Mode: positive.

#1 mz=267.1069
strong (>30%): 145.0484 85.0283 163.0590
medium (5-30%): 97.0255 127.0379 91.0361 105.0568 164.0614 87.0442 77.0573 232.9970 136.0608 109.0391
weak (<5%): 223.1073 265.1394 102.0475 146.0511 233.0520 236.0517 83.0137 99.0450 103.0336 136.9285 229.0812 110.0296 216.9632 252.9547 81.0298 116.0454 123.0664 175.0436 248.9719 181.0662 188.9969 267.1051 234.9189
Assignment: Ion formula probably C10H19O8+. Estimated probability 0.57. tR 0.6 min.
Annotated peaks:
  m/z 85.0283 C4H5O2+
  m/z 87.0442 C4H7O2+
  m/z 127.0379 C6H7O3+
  m/z 145.0484 C6H9O4+
  m/z 163.0590 C6H11O5+
  m/z 267.1051 precursor

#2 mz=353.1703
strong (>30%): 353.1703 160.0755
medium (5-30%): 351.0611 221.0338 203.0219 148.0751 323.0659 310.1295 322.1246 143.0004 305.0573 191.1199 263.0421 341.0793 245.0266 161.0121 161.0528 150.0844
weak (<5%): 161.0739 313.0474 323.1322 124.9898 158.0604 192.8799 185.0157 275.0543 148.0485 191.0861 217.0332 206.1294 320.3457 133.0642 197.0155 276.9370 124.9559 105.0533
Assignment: The ion is C17H25N2O6+. A better scan would help confirm this. tR 0.6 min.

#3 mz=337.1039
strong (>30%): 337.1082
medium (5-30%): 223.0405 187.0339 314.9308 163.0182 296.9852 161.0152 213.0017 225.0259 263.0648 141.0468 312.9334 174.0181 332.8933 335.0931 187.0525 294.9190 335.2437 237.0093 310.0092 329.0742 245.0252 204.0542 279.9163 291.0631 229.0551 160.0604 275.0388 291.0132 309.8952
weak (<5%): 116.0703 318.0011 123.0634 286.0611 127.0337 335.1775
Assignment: Mass differences fit C2H6O to 291.0631. Small ions: 116.0703 C5H10NO2+. No formula scored well. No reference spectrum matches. tR 0.6 min.

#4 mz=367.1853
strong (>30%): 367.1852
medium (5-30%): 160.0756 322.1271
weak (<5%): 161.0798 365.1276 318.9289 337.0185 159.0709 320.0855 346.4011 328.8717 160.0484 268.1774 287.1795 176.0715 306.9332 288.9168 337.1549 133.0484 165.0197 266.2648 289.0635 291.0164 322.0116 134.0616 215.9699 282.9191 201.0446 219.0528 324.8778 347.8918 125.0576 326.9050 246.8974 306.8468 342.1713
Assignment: Likely formula C18H26N2O6 ([M+H]+, ion C18H27N2O6+). A better scan would help confirm this. Estimated probability 0.93. tR 0.7 min.
Ranked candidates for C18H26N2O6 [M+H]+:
  CN(C)CCc1c[nH]c2ccc(OC3OC(CO)C(O)C(O)C3O)cc12 0.48
  CN(C)CCc1c[nH]c2cc(OC3OC(CO)C(O)C(O)C3O)ccc12 0.17
  something else 0.35
Annotated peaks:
  m/z 133.0484 C5H9O4+
  m/z 160.0756 C10H10NO+
  m/z 176.0715 C10H10NO2+
  m/z 322.1271 C16H20NO6+ (loss of C2H7N)
  m/z 367.1852 precursor

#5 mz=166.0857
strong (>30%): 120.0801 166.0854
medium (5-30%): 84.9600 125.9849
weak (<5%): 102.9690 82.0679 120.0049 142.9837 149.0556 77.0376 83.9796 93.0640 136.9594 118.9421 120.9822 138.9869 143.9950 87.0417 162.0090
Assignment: Likely Phenylalanine, NC(Cc1ccccc1)C(=O)O (C9H11NO2, [M+H]+). A better scan would help confirm this. Estimated probability 0.82. tR 0.7 min.
Ranked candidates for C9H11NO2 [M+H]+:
  Phenylalanine, NC(Cc1ccccc1)C(=O)O 0.82
  something else 0.18
Annotated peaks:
  m/z 120.0801 C8H10N+ phenylalanine immonium
  m/z 166.0854 precursor

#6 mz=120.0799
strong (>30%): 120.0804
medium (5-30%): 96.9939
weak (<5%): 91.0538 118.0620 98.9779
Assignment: The ion is C8H10N+. A better scan would help confirm this. tR 0.7 min.

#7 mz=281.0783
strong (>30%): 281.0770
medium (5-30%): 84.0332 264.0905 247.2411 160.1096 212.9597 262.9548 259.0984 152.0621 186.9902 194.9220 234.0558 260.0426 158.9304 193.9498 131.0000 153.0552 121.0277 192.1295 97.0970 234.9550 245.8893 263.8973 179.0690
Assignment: The ion is C15H14NaO4+. This ion alone may not settle the call. tR 0.7 min.

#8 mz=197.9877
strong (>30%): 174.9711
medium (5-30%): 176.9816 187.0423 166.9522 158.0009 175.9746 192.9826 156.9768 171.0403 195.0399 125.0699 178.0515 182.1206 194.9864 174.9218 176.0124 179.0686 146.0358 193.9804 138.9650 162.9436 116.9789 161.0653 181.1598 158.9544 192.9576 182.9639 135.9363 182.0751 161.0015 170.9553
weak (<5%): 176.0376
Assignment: Reads as inorganic or metal-containing ion. A better scan would help confirm this. Estimated probability 0.78. tR 0.8 min.

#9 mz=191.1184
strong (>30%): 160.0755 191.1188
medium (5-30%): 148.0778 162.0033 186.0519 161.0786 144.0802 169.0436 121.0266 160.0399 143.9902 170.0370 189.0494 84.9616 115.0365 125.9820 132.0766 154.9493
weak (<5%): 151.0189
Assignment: Likely formula C11H14N2O ([M+H]+, ion C11H15N2O+). Estimated probability 0.87. tR 0.8 min.
Ranked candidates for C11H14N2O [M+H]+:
  Norpsilocin, CNCCc1c[nH]c2cccc(O)c12 0.30
  N-Methylserotonin, CNCCc1c[nH]c2ccc(O)cc12 0.13
  alline, CN1CCC2(O)c3ccccc3NC12 0.06
  something else 0.51
Annotated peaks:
  m/z 144.0802 C10H10N+ (loss of CH5NO)
  m/z 160.0755 C10H10NO+ (loss of CH5N)
  m/z 191.1188 precursor

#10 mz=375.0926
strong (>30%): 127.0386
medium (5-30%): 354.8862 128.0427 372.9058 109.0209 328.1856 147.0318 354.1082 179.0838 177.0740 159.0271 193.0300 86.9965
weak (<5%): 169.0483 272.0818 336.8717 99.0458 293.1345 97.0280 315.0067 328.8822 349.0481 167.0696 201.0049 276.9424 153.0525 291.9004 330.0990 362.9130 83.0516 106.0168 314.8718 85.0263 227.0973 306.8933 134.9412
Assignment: Ion formula probably C15H19O11+. A better scan would help confirm this. Estimated probability 0.82. tR 0.8 min.
Annotated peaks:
  m/z 127.0386 C6H7O3+
  m/z 169.0483 C8H9O4+
  m/z 177.0740 C7H13O5+

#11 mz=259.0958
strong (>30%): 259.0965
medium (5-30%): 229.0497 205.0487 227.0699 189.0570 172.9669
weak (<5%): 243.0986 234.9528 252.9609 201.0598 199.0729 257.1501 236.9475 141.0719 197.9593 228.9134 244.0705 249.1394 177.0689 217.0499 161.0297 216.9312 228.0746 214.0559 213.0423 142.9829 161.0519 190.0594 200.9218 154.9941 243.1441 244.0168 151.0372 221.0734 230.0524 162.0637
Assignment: Likely formula C15H14O4 ([M+H]+, ion C15H15O4+). tR 0.9 min.

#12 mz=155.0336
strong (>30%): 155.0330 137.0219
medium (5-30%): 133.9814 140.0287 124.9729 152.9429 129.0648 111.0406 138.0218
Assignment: Likely formula C7H6O4 ([M+H]+, ion C7H7O4+). tR 1.1 min.

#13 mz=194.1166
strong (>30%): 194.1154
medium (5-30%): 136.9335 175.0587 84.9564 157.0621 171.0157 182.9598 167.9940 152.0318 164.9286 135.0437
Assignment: Ion formula probably C11H16NO2+. A better scan would help confirm this. tR 1.1 min.

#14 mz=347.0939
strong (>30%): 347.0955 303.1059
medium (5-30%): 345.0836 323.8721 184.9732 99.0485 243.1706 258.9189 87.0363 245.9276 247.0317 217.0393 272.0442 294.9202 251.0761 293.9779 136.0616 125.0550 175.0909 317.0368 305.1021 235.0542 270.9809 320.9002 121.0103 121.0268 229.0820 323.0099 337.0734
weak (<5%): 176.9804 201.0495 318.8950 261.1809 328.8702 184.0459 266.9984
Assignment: Ion formula probably C12H20NaO10+. This ion alone may not settle the call. tR 1.1 min.

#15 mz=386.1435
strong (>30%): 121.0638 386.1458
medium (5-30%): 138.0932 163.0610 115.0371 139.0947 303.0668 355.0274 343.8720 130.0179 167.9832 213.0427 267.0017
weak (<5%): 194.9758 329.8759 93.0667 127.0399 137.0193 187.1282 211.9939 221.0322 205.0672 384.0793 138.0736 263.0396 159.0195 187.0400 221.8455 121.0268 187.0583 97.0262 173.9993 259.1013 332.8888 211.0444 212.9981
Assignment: The ion is C17H24NO9+. A better scan would help confirm this. Estimated probability 0.91. tR 1.1 min.
Annotated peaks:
  m/z 121.0638 C8H9O+
  m/z 127.0399 C6H7O3+
  m/z 163.0610 C6H11O5+
  m/z 187.0400 C11H7O3+
  m/z 194.9758 C4H3O9+
  m/z 263.0396 C9H11O9+
  m/z 386.1458 precursor

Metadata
Organism or sample type: Citrus sinensis
Mass spectrometer: maXis 4G
Preparation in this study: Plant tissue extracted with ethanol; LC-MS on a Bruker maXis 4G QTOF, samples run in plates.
Run details: strain: Valencia; genotype: rootstock: Swingle; material: Budwood; health: Sick; hlb disease rating: 5
Title: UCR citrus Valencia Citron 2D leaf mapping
